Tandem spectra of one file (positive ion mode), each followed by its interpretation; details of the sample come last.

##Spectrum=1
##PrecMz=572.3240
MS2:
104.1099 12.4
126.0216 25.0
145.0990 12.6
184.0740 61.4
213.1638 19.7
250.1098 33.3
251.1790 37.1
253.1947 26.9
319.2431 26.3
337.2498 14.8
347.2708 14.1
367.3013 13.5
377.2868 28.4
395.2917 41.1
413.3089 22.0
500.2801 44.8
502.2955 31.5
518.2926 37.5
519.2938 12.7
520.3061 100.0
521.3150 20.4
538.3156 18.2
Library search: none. Formula: undetermined. Precursor loses 3 H2O to 518.2926. RT 4.5 min.

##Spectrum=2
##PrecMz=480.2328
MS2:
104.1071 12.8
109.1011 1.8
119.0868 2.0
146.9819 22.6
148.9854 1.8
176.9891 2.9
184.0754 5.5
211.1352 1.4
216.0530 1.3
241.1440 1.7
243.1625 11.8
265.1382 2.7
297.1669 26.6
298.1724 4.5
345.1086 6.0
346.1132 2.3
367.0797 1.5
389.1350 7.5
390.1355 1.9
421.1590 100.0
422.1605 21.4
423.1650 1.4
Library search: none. Formula: undetermined. Precursor loses C3H9N to 421.1590. Small ions: 104.1071 C5H14NO+. RT 3.5 min.

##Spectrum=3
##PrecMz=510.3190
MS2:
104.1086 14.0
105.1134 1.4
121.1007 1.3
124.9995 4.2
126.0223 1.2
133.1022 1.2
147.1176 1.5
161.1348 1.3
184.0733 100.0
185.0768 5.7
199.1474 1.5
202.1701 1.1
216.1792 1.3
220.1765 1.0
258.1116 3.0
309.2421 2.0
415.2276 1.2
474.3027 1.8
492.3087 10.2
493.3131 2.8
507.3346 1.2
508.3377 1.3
A weak lead: LPC 16:1;O, C24H48NO8P, [M+H]+. Estimated probability 0.92. RT 4.6 min.
Assigned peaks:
  492.3087: C24H47NO7P+ loss of H2O
  124.9995: C2H6O4P+

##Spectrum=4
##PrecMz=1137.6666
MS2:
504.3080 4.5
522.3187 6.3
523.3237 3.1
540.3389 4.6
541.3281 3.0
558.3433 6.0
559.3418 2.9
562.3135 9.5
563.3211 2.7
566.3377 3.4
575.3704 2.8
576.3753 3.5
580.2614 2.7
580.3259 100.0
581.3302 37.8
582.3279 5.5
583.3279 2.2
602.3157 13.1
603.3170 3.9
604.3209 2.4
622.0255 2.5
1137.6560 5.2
Best ion formula, uncertain: C58H102N2NaO14S2+. Much of the strong signal is not assigned to this ion. RT 4.8 min.

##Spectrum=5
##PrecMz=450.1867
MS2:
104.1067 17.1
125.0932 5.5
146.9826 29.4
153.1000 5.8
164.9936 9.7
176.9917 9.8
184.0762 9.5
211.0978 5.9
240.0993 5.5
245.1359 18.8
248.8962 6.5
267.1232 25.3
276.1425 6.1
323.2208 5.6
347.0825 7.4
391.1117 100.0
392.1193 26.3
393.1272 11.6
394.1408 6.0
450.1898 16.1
Likely the lipid LPC 9:1;O2 (C17H34NO9P, [M+Na]+). Estimated probability 0.88. RT 2.9 min.
Assigned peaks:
  450.1898: C17H34NNaO9P+ precursor
  393.1272: C14H27NaO9P+ loss of C3H7N
  391.1117: C14H25NaO9P+ loss of C3H9N
  276.1425: C10H23NNaO6+
  267.1232: C14H19O5+
  245.1359: C10H22NaO5+
  176.9917: C3H7NaO5P+
  146.9826: C2H5NaO4P+
  125.0932: C6H14NaO+
  104.1067: C5H14NO+

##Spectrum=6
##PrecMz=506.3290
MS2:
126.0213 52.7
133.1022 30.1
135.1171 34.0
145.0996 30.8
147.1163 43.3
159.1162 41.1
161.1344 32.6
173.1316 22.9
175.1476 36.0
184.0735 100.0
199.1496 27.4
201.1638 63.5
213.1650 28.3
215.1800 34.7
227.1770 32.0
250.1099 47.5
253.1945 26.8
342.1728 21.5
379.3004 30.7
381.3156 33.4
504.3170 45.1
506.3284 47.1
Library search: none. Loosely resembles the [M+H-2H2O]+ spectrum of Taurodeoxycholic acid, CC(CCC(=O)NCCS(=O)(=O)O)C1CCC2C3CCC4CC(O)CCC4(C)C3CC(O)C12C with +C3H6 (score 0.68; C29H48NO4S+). Formula: undetermined. Small ions: 159.1162 C12H15+, 147.1163 C11H15+, 135.1171 C10H15+. RT 4.6 min.

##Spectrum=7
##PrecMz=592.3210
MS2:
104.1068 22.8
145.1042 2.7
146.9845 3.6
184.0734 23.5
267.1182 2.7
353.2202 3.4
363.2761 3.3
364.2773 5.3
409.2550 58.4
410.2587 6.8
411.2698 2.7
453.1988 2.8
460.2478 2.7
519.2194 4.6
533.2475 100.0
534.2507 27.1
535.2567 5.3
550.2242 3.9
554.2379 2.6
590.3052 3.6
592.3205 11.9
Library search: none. Formula: undetermined. Precursor loses C3H9N to 533.2475. Small ions: 104.1068 C5H14NO+. Commonly read as 104.1068 (choline), though other structures fit. RT 3.8 min.

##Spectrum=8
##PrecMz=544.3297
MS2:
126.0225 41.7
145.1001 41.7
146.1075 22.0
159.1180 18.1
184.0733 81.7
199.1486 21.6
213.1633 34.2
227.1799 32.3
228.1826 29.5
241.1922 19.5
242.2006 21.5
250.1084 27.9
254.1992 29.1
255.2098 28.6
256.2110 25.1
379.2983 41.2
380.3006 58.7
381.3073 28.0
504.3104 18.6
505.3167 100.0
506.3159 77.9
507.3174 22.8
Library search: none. Formula: undetermined. RT 4.6 min.

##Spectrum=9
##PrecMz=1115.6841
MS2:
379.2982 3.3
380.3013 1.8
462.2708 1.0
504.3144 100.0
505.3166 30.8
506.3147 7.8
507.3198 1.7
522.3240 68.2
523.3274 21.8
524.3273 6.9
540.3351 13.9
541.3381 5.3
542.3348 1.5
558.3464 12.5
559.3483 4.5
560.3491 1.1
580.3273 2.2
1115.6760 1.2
Composition C58H103N2O14S2+; not identified further. RT 4.3 min.

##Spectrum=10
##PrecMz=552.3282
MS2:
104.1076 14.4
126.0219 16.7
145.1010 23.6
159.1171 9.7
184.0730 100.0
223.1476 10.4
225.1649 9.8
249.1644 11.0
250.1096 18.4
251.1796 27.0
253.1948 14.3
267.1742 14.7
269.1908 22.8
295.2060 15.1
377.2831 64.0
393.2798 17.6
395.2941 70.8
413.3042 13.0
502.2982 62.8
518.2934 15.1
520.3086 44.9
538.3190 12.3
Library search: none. Formula: undetermined. Small ions: 159.1171 C12H15+, 145.1010 C11H13+. RT 4.4 min.

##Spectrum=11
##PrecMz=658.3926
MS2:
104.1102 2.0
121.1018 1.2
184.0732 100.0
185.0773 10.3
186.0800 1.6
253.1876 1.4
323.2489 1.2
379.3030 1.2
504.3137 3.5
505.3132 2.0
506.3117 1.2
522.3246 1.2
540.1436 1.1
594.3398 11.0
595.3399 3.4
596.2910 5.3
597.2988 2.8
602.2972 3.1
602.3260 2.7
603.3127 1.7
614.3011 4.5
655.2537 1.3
Tentatively CCCCCCCCCCCCCCCC(=O)OC(COC1OC(CO)C(O)C(O)C1O)COP(=O)(O)OCC[N+](C)(C)C or a related isomer (C30H61NO12P, [M]+). Estimated probability 0.57. RT 4.8 min.
Chance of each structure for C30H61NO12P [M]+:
  CCCCCCCCCCCCCCCC(=O)OC(COC1OC(CO)C(O)C(O)C1O)COP(=O)(O)OCC[N+](C)(C)C, p=57%
  none of these, p=43%
Assigned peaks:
  594.3398: C28H53NO10P+ loss of C2H8O2

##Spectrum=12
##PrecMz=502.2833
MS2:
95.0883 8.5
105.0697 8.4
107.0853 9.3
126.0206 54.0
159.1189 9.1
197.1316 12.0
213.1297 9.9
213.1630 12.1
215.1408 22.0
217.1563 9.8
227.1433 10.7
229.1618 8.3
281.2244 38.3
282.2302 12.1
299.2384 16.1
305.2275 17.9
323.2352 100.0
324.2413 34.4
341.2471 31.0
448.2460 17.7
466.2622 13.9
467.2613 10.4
Composition C25H44NO7S+; not identified further. A better scan would help confirm this. RT 3.9 min.

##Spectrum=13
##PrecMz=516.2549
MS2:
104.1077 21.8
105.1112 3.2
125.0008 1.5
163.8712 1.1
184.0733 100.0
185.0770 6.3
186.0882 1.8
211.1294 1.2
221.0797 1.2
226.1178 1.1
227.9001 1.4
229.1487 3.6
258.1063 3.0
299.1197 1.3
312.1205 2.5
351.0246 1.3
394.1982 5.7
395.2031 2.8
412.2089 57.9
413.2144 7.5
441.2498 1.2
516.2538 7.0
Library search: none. Ranked ion formulas (unconfirmed): C23H38N3O10+ 0.23. RT 3.3 min.

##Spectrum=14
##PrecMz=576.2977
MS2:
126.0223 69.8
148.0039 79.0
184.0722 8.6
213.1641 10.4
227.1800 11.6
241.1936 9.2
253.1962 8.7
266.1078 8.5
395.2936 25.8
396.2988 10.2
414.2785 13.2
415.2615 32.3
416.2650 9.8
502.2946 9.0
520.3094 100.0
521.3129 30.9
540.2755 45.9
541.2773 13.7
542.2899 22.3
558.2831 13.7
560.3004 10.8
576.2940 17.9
Best ion formula, uncertain: C29H47NNaO7S+. Class: Steroids and steroid derivatives. This ion alone may not settle the call. Estimated probability 0.86. RT 4.4 min.
Assigned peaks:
  576.2940: C29H47NNaO7S+ precursor
  502.2946: C27H45NNaO4S+ loss of C2H2O3
  414.2785: C24H41NNaOS+
  395.2936: C27H39O2+
  253.1962: C14H30NaS+
  227.1800: C17H23+
  213.1641: C16H21+
  148.0039: C2H7NNaO3S+
  126.0223: C2H8NO3S+

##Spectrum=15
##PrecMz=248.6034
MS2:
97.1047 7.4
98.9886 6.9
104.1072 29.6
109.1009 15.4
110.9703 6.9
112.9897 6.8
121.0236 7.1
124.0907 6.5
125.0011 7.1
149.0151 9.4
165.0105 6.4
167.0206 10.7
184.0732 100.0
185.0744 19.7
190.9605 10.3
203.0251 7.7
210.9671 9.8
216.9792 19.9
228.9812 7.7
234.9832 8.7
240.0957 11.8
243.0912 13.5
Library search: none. Formula: undetermined. RT 3.5 min.

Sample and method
Study organism: Chordata
Mass spectrometer: maXis
This injection: health: no disease reported; material: feces (bile acid extract); animal group: reptile; method: C18 reverse phase, ESI positive, maXis Impact HD; extract: methanol (100%)
Dataset: TEST Bile Acids
